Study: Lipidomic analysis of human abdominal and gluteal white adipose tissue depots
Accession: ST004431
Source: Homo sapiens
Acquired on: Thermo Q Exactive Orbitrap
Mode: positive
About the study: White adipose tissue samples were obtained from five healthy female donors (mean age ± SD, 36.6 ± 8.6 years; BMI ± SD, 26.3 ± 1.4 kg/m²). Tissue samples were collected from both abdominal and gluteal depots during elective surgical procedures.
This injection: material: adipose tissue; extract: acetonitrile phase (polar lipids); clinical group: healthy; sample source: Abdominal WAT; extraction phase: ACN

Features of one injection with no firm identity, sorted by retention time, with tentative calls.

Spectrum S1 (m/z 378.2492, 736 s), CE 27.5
WEAK, ≤ 25 %: 57.071 [C4H9+ from *CCCC] 89.060 [C4H9O2+] 96.965 106.951 157.013 [C6H5O5+] 164.921 245.139 [C12H21O5+ from *C(O)(CC(=O)OCCCC)C(=O)OCCCC] 259.155 [C13H23O5+ (C5H13NO2 lost)]
STRONG, > 25 %: 129.019 [C5H5O4+] 185.081 [C9H13O4+ (C9H23NO3 lost)]
Call: [M+NH4]+ of C18H32O7, probably Tributyl citrate, CCCCOC(=O)CC(O)(CC(=O)OCCCC)C(=O)OCCCC. Confidence 0.73.
Chance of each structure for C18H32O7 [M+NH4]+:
- Tributyl citrate, CCCCOC(=O)CC(O)(CC(=O)OCCCC)C(=O)OCCCC: 0.73
- tris(2-methylpropyl) 2-hydroxypropane-1,2,3-tricarboxylate, CC(C)COC(=O)CC(O)(CC(=O)OCC(C)C)C(=O)OCC(C)C: 0.05
- dibutyl 2-(1-butylperoxyethenyl)-2-hydroxybutanedioate, C=C(OOCCCC)C(O)(CC(=O)OCCCC)C(=O)OCCCC: 0.03
- not listed: 0.19

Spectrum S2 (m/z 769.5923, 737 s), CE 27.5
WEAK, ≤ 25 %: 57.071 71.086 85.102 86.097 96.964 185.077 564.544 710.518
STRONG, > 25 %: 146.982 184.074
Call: Tentatively the lipid PC O-36:4 (C44H82NO7P, [M+H]+). What was isolated is the M+1 isotope of that ion. Confidence 0.68.

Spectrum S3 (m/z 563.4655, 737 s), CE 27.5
WEAK, ≤ 25 %: 57.071 [C4H9+] 69.071 [C5H9+] 71.086 [C5H11+] 81.071 [C6H9+] 83.086 [C6H11+] 95.086 [C7H11+] 96.962 282.280 308.295
STRONG, > 25 %: 563.466 [precursor]
Call: Best ion formula, uncertain: C33H64NaO5+.
